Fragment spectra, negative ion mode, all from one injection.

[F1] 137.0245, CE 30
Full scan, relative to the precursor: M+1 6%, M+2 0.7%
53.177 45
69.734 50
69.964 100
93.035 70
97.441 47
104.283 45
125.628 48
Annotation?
Ion formula C7H5O3-; adduct and structure open. A better scan would help confirm this. Some main peaks are unassigned, so the spectrum may be mixed. tR 5.2 min.

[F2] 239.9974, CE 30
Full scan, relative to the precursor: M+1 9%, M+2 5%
160.040 100 C9H6NO2- (loss of SO3)
161.044 4
239.997 20 C9H6NO5S- precursor
Best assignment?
Likely formula C9H7NO5S ([M-H]-, ion C9H6NO5S-). tR 5.3 min.

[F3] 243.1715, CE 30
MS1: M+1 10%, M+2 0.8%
68.943 4
119.050 18 C8H7O-
130.087 24 C6H12NO2-
163.040 43
164.043 3
199.181 28 C11H23N2O- (loss of CO2)
243.171 100 C12H23N2O3- precursor
What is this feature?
Likely formula C12H24N2O3 ([M-H]-, ion C12H23N2O3-). Class: Carboxylic acids and derivatives. tR 5.3 min.
Chance of each structure for C12H24N2O3 [M-H]-: H-Leu-Ile-OH, CCC(C)C(NC(=O)C(N)CC(C)C)C(=O)O: 0.10; Isoleucylisoleucine, CCC(C)C(N)C(=O)NC(C(=O)O)C(C)CC: 0.06; H-Ile-Leu-OH, CCC(C)C(N)C(=O)NC(CC(C)C)C(=O)O: 0.05; Leucylleucine, CC(C)CC(N)C(=O)NC(CC(C)C)C(=O)O: 0.04; none of these: 0.75

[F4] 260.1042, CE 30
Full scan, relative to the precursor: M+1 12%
73.041 45 C2H5N2O-
74.025 40 C2H4NO2-
87.056 16 C3H7N2O-
114.056 17 C5H8NO2-
131.046 70 C4H7N2O3-
136.048 17
179.035 23
180.038 66
203.083 22 C11H11N2O2- (loss of C2H3NO)
260.104 100 C13H14N3O3- precursor
Best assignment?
[M-H]- of C13H15N3O3; probably Glycyl-tryptophan, NCC(=O)NC(Cc1c[nH]c2ccccc12)C(=O)O or a near isomer. Class: Carboxylic acids and derivatives. tR 5.4 min.
Chance of each structure for C13H15N3O3 [M-H]-: Glycyl-tryptophan, NCC(=O)NC(Cc1c[nH]c2ccccc12)C(=O)O: 0.71; none of these: 0.29

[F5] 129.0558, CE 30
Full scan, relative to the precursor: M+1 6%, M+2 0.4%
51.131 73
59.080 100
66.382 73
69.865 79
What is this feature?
Ion formula C6H9O3-; adduct and structure open. A better scan would help confirm this. Some main peaks are unassigned, so the spectrum may be mixed. tR 5.4 min.

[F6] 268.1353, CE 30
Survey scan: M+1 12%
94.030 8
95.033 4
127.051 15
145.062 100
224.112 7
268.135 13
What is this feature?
Unknown. tR 5.4 min.

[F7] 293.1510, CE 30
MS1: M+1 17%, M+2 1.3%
107.050 10 C7H7O-
116.017 2
119.050 1 C8H7O-
130.087 28 C6H12NO2-
134.061 2 C8H8NO-
141.103 11 C7H13N2O-
164.021 3
187.109 9 C8H15N2O3-
232.134 4 C14H18NO2- (loss of CH3NO2)
293.151 100 C15H21N2O4- precursor
What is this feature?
Tentatively H-Tyr-Leu-OH, CC(C)CC(NC(=O)C(N)Cc1ccc(O)cc1)C(=O)O or a related isomer (C15H22N2O4, [M-H]-). Class: Carboxylic acids and derivatives. tR 5.4 min.
Chance of each structure for C15H22N2O4 [M-H]-: H-Tyr-Leu-OH, CC(C)CC(NC(=O)C(N)Cc1ccc(O)cc1)C(=O)O: 0.54; H-Tyr-Ile-OH, CCC(C)C(NC(=O)C(N)Cc1ccc(O)cc1)C(=O)O: 0.34; none of these: 0.12

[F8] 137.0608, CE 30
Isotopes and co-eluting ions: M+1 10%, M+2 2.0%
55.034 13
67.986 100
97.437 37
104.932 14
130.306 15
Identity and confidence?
Tentative composition C8H9O2-. Some main peaks are unassigned, so the spectrum may be mixed. tR 5.4 min.

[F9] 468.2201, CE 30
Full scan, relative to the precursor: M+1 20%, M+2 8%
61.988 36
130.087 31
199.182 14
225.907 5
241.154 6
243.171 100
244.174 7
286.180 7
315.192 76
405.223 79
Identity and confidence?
Ranked ion formulas (unconfirmed): C18H34N3O11-, score 0.85. Under C18H34N3O11-: main product ions: 315.192 C15H27N2O5-, 243.171 C12H23N2O3-, 199.182 C11H23N2O-, 130.087 C6H12NO2-. tR 5.4 min.

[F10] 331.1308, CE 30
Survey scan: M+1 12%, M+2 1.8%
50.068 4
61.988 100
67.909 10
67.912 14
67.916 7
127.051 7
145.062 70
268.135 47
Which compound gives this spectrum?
Ranked ion formulas (unconfirmed): C17H19N2O5-, score 0.83. Under C17H19N2O5-: fragments: 145.062 C5H9N2O3-, 127.051 C5H7N2O2-. tR 5.6 min.

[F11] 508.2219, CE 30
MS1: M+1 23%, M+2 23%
133.116 6
162.979 5
214.053 5
234.090 7 C10H17ClNO3-
308.198 17 C16H26N3O3-
316.846 5
350.208 9 C18H28N3O4-
472.245 100 C25H34N3O6- (loss of HCl)
473.250 11
What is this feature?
Tentatively Di-dihydrocaffeoyl spermidine, O=C(CCc1ccc(O)c(O)c1)NCCCCNCCCNC(=O)CCc1ccc(O)c(O)c1 or a related isomer (C25H35N3O6, [M+Cl]-). This ion alone may not settle the call. tR 5.6 min.

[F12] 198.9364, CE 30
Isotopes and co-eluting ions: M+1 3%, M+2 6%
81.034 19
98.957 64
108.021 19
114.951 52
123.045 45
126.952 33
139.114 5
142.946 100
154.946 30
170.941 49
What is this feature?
Likely inorganic or metal-containing ion. tR 5.6 min.

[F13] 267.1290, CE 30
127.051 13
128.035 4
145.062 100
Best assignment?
Not annotated. tR 5.6 min.

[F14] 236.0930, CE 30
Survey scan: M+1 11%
72.045 23 C3H6NO-
84.045 10 C4H6NO-
98.025 9 C4H4NO2-
103.920 16
107.050 33 C7H7O- (piece *Cc1ccc(O)cc1)
130.051 7 C5H8NO3- (piece *C(NC(=O)CC)C(=O)O)
163.040 15 C9H7O3- (piece *C(Cc1ccc(O)cc1)C(=O)O)
180.067 100 C9H10NO3- (piece *NC(Cc1ccc(O)cc1)C(=O)O)
192.103 19 C11H14NO2- (loss of CO2)
236.093 94 C12H14NO4- precursor
Which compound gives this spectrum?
[M-H]- of C12H15NO4, probably 3-(4-hydroxyphenyl)-2-(propanoylamino)propanoic acid, CCC(=O)NC(Cc1ccc(O)cc1)C(=O)O. Class: Carboxylic acids and derivatives. tR 5.6 min.
Chance of each structure for C12H15NO4 [M-H]-: 3-(4-hydroxyphenyl)-2-(propanoylamino)propanoic acid, CCC(=O)NC(Cc1ccc(O)cc1)C(=O)O: 0.78; none of these: 0.22

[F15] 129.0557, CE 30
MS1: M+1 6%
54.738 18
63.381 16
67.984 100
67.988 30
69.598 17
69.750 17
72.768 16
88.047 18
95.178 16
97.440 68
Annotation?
Ion formula C6H9O3-; adduct and structure open. Some main peaks are unassigned, so the spectrum may be mixed. tR 5.7 min.

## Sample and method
Acquired on: Thermo Scientific Q Exactive Plus
